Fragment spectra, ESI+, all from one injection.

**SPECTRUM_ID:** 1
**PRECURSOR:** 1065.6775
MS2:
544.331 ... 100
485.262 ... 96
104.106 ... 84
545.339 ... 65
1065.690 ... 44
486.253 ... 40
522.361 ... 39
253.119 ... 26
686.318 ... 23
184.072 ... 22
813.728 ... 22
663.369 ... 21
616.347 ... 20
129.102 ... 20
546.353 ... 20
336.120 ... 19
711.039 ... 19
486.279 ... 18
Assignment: Composition C52H104N2NaO14P2+; not identified further. This scan alone may not settle the call. Retention time: 537 s.
Peak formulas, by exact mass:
  1065.690: C52H104N2NaO14P2+ (precursor)
  129.102: C6H13N2O+
  104.106: C5H14NO+

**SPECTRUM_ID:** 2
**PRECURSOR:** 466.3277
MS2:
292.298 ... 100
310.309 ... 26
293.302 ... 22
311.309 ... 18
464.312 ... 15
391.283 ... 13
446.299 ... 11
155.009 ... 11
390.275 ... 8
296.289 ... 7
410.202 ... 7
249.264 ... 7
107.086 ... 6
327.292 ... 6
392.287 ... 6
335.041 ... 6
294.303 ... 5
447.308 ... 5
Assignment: Probably LPE O-18:1, C23H48NO6P, as [M+H]+. Retention time: 543 s.
Peak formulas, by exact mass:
  390.275: C20H41NO4P+ (loss of C3H8O2)
  310.309: C20H40NO+
  292.298: C20H38N+
  155.009: C3H8O5P+
  107.086: C8H11+

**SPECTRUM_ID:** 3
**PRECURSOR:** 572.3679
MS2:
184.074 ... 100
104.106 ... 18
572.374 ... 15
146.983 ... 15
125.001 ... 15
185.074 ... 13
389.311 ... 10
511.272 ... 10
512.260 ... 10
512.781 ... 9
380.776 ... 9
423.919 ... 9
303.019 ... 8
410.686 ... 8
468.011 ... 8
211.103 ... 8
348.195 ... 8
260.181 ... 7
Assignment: Ion C30H55NO7P+, likely [M+H]+ of C30H54NO7P; structure open. Class: Glycerophospholipids. Retention time: 546 s.
Peak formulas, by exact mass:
  572.374: C30H55NO7P+ (precursor)
  184.074: C12H10NO+
  146.983: C4H4O4P+
  104.106: C5H14NO+

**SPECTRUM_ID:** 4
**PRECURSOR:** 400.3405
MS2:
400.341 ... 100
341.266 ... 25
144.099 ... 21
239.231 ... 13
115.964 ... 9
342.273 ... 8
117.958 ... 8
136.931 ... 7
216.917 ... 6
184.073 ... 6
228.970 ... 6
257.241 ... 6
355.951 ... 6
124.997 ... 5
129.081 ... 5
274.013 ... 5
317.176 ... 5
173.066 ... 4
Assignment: Tentative composition C23H46NO4+. Retention time: 548 s.

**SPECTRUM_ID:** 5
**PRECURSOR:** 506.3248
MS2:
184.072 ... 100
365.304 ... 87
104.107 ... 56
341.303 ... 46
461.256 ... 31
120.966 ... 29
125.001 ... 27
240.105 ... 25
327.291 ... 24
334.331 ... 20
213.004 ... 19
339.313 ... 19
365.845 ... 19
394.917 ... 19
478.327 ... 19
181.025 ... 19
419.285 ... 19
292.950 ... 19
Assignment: Tentative composition C25H49NO7P+. Class: Glycerophospholipids. This scan alone may not settle the call. Retention time: 552 s.
Peak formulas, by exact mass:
  478.327: C24H49NO6P+ (loss of CO)
  365.304: C23H41O3+
  341.303: C21H41O3+
  327.291: C23H37N+•
  184.072: C5H15NO4P+
  181.025: C5H10O5P+
  104.107: C5H14NO+

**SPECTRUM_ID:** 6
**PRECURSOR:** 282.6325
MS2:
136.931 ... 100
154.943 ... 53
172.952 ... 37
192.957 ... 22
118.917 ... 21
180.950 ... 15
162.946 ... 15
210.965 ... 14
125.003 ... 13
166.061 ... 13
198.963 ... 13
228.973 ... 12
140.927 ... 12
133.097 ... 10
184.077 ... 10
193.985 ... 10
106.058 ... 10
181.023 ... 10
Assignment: Reads as inorganic or metal-containing ion. This scan alone may not settle the call. Retention time: 558 s.

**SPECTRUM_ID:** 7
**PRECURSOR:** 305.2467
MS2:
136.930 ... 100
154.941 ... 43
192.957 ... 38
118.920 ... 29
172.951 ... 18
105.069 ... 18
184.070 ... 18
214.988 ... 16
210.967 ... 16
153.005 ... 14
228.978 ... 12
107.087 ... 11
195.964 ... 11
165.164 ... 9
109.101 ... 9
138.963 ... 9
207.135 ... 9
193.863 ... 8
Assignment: Tentative composition C20H33O2+. Some main peaks are unassigned, so the spectrum may be mixed. Retention time: 562 s.

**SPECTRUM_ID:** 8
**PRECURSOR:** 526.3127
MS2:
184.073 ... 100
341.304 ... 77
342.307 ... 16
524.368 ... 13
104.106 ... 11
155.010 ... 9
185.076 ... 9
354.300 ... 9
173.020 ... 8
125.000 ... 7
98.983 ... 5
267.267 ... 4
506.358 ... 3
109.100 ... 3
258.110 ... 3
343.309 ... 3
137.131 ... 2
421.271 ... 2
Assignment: A weak lead: LPS 18:0, C24H48NO9P, [M+H]+. Retention time: 563 s.
Peak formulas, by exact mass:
  354.300: C21H40NO3+
  341.304: C21H41O3+
  267.267: C18H35O+
  184.073: C5H15NO4P+
  173.020: C3H10O6P+
  155.010: C3H8O5P+
  125.000: C2H6O4P+
  104.106: C5H14NO+
  98.983: H4O4P+

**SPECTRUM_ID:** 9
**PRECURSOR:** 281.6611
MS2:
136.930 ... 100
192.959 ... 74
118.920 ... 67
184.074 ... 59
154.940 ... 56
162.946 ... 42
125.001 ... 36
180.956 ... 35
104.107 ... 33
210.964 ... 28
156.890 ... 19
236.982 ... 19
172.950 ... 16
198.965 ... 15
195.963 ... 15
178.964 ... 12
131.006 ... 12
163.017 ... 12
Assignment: Reads as inorganic or metal-containing ion. Retention time: 566 s.

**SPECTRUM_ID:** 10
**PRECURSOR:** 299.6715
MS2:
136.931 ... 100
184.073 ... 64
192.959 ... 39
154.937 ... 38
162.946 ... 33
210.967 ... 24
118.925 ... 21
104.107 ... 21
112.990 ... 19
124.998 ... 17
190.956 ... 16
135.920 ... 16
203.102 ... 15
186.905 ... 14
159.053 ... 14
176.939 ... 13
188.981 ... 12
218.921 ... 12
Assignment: Reads as inorganic or metal-containing ion. This scan alone may not settle the call. Retention time: 567 s.

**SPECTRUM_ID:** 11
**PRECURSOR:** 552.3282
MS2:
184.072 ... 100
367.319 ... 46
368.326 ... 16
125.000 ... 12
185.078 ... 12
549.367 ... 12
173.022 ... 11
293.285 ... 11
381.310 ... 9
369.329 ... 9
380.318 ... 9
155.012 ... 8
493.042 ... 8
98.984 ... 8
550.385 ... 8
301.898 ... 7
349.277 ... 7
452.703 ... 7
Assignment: A weak lead: LPS 20:1, C26H50NO9P, [M+H]+. Retention time: 573 s.
Peak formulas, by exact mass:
  381.310: C20H46O4P+
  367.319: C23H43O3+
  293.285: C20H37O+
  184.072: C5H15NO4P+
  125.000: C2H6O4P+
  98.984: H4O4P+

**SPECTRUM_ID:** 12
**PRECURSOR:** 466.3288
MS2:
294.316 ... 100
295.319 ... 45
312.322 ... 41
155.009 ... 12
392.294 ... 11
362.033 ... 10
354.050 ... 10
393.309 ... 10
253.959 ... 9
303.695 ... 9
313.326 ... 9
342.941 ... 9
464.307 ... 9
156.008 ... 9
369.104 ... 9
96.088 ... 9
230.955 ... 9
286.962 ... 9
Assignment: Probably LPE O-18:1, C23H48NO6P, as [M+H]+. This scan alone may not settle the call. Retention time: 576 s.
Peak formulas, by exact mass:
  393.309: C21H46O4P+ (loss of C2H3NO2)
  294.316: C20H40N+
  155.009: C3H8O5P+

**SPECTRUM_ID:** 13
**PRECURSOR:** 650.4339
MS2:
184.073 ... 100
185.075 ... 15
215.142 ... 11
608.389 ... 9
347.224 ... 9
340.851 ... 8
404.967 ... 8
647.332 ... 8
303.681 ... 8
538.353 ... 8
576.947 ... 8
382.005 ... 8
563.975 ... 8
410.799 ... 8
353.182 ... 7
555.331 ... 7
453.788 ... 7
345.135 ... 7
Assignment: Probably PC 25:1;O, C33H64NO9P, as [M+H]+. This scan alone may not settle the call. Retention time: 598 s.
Peak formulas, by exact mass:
  608.389: C30H59NO9P+ (loss of C3H6)
  215.142: C15H19O+
  184.073: C5H15NO4P+

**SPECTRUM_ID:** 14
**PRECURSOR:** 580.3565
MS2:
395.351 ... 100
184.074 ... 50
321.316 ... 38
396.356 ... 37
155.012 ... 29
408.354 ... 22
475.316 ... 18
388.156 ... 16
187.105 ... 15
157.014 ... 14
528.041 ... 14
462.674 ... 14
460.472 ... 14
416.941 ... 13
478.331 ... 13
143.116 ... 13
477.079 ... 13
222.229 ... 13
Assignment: Composition C28H55NO9P+; not identified further. This scan alone may not settle the call. Retention time: 616 s.

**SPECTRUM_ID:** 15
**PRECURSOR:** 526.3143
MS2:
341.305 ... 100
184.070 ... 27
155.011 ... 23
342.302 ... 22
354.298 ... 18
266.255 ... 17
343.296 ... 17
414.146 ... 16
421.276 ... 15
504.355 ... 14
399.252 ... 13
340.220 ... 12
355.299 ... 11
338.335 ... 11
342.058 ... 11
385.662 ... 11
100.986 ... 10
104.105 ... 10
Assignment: A weak lead: LPS 18:0, C24H48NO9P, [M+H]+. Retention time: 641 s.
Peak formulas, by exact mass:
  354.298: C21H40NO3+
  341.305: C21H41O3+
  100.986: C3HO4+

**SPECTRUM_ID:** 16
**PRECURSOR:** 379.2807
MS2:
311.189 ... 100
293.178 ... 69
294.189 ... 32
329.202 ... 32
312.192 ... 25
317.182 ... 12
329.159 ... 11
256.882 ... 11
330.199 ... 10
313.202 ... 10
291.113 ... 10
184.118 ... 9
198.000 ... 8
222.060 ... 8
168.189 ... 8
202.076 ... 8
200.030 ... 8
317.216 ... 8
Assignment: Tentative composition C23H39O4+. This scan alone may not settle the call. Some main peaks are unassigned, so the spectrum may be mixed. Retention time: 642 s.

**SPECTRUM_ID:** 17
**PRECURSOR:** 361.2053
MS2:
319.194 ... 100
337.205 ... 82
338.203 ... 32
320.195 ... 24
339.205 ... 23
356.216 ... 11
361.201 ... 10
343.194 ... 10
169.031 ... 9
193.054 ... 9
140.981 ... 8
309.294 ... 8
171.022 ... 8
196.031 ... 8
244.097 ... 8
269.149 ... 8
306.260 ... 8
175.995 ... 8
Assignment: Mass differences fit C2H2O to 319.194. Retention time: 663 s.

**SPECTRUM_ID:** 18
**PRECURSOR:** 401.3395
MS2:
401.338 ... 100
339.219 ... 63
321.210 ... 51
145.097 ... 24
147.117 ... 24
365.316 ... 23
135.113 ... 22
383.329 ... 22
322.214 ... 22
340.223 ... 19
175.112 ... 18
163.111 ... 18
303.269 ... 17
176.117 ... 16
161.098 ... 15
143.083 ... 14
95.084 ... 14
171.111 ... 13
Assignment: Tentative composition C27H45O2+. Some main peaks are unassigned, so the spectrum may be mixed. Retention time: 693 s.

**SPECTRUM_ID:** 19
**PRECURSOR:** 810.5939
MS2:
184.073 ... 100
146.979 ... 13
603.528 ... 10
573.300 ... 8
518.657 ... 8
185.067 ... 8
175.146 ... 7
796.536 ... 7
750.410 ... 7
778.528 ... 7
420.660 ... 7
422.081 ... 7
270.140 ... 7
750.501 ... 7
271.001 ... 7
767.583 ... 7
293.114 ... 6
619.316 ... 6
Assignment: Probably PC 38:4, C46H84NO8P, as [M+H]+. Retention time: 724 s.
Peak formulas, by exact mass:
  184.073: C5H15NO4P+

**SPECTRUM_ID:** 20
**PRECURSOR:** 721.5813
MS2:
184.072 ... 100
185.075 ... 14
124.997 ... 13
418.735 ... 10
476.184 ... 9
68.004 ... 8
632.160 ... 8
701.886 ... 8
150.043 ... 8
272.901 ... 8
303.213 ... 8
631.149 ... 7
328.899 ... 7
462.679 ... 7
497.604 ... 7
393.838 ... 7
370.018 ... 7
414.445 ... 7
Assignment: A weak lead: PC O-31:1, C39H78NO7P, [M+NH4]+. Retention time: 730 s.
Peak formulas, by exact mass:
  184.072: C5H15NO4P+
  124.997: C4HN2O3+

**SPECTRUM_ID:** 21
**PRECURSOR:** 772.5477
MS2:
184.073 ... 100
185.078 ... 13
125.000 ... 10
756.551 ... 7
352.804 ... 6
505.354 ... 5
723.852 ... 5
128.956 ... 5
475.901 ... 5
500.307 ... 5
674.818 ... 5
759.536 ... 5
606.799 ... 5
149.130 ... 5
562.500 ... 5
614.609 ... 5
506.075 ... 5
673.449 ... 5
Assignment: Probably PC 34:3;O, C42H78NO9P, as [M+H]+. Retention time: 733 s.
Peak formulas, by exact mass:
  562.500: C32H68NO6+
  184.073: C5H15NO4P+
  125.000: C2H6O4P+

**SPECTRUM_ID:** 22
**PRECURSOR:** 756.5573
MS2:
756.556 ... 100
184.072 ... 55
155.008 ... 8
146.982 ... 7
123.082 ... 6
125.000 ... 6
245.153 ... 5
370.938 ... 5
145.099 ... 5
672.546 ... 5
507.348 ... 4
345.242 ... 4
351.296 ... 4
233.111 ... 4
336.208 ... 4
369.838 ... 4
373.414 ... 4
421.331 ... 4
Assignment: A weak lead: PC 34:3, C42H78NO8P, [M+H]+. This scan alone may not settle the call. Retention time: 743 s.
Peak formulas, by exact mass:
  756.556: C42H79NO8P+ (precursor)
  421.331: C26H45O4+
  345.242: C22H33O3+
  245.153: C16H21O2+
  184.072: C5H15NO4P+
  125.000: C2H6O4P+

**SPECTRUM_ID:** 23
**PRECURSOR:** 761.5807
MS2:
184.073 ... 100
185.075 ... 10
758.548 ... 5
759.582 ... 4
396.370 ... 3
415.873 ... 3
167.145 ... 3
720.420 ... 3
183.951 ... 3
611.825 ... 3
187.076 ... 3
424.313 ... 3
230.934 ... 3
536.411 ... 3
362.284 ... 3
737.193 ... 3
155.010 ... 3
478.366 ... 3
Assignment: Ion C41H82N2O8P+, likely [M+NH4]+ of C41H78NO8P; structure open. Class: Glycerophospholipids. Retention time: 743 s.
Peak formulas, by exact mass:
  184.073: C5H15NO4P+

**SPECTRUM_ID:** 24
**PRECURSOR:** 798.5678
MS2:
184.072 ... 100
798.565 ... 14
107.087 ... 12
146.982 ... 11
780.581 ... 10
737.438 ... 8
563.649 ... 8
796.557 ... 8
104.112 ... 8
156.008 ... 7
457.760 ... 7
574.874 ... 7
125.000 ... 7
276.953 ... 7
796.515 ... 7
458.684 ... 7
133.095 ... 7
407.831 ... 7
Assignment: Tentative composition C44H81NO9P+. This scan alone may not settle the call. Retention time: 745 s.
Peak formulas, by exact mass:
  798.565: C44H81NO9P+ (precursor)
  184.072: C5H15NO4P+
  125.000: C2H6O4P+

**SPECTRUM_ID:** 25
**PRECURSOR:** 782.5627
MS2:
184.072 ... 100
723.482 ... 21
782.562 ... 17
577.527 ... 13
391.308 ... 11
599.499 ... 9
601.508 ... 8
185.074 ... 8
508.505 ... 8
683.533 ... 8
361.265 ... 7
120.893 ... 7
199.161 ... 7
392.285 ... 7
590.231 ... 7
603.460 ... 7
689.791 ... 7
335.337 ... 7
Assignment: Tentative composition C44H81NO8P+. Class: Glycerophospholipids. Retention time: 748 s.
Peak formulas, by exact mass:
  782.562: C44H81NO8P+ (precursor)
  683.533: C40H76O6P+ (loss of C4H5NO2)
  599.499: C39H67O4+
  577.527: C34H74O4P+
  508.505: C33H66NO2+
  184.072: C5H15NO4P+

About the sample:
Organism or sample type: Mus musculus
MS platform: maXis
Preparation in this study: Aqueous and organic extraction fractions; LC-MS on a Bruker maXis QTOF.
Sample: extract: aqueous
Title: Mouse dataset
